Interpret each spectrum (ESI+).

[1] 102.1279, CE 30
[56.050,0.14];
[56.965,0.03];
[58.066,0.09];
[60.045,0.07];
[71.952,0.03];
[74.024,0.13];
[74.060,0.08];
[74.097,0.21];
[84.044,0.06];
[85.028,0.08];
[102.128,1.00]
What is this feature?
Likely formula C6H15N ([M+H]+, ion C6H16N+). The spectrum may be mixed. RT = 10.5 min

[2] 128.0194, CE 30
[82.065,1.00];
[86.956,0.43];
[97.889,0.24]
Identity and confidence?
Reads as inorganic or metal-containing ion. A better scan would help confirm this. RT = 10.5 min

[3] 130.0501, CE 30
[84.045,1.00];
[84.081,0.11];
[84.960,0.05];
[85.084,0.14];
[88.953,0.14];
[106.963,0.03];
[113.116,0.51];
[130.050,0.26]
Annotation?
Likely formula C5H7NO3 ([M+H]+, ion C5H8NO3+). The spectrum may be mixed. RT = 10.5 min.
Fragment ions: 130.050 = precursor | 84.045 = C4H6NO+ (loss of CH2O2)
Chance of each structure: 0.47 Pyroglutamic acid, O=C1CCC(C(=O)O)N1 as [M+H]+ | 0.10 glutamic acid, NC(CCC(=O)O)C(=O)O as [M+H-H2O]+ | 0.06 4-hydroxy-2,3-dihydro-1H-pyrrole-2-carboxylic acid, O=C(O)C1CC(O)=CN1 as [M+H]+ | 0.37 something else

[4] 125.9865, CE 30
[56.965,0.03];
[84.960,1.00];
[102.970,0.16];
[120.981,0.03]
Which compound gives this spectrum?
Likely calcium adduct ion: CaC3H4NO2+. RT = 10.5 min

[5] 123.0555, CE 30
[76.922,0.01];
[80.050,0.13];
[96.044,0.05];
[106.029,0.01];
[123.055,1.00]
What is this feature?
Likely Nicotinamide, NC(=O)c1cccnc1 (C6H6N2O, [M+H]+). RT = 10.5 min.
Fragment ions: 123.055 = precursor | 106.029 = C6H4NO+ (loss of NH3) | 96.044 = C5H6NO+ (loss of HCN) | 80.050 = C5H6N+ (loss of HNCO)
Chance of each structure for C6H6N2O [M+H]+: 0.75 Nicotinamide, NC(=O)c1cccnc1 | 0.25 something else

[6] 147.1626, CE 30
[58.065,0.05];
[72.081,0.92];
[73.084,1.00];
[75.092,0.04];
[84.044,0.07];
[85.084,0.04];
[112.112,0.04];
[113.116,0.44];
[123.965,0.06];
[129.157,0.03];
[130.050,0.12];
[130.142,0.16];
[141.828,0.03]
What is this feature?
By mass alone: 58.065 C3H8N+. The spectrum may be mixed. RT = 10.5 min

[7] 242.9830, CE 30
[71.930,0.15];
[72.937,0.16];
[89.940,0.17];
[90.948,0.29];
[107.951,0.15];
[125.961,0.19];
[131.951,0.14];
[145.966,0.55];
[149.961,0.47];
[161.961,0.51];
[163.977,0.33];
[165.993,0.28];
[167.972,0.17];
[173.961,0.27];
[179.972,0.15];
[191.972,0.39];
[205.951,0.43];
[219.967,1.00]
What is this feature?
Reads as inorganic or metal-containing ion. RT = 10.5 min

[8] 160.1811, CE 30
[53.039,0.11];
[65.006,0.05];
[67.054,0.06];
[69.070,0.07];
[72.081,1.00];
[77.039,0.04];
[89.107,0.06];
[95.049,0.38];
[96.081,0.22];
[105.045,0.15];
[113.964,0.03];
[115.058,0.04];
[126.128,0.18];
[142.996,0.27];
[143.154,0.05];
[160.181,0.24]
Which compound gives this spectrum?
Ion formula C8H22N3+; adduct and structure open. The spectrum may be mixed. RT = 10.5 min

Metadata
Sample origin: Arabidopsis thaliana
MS platform: Thermo Q Exactive HF hybrid Orbitrap
Material: plant tissue
Method: HILIC amide, positive mode
Title: Arabidopsis Nit1 knockout metabolomics
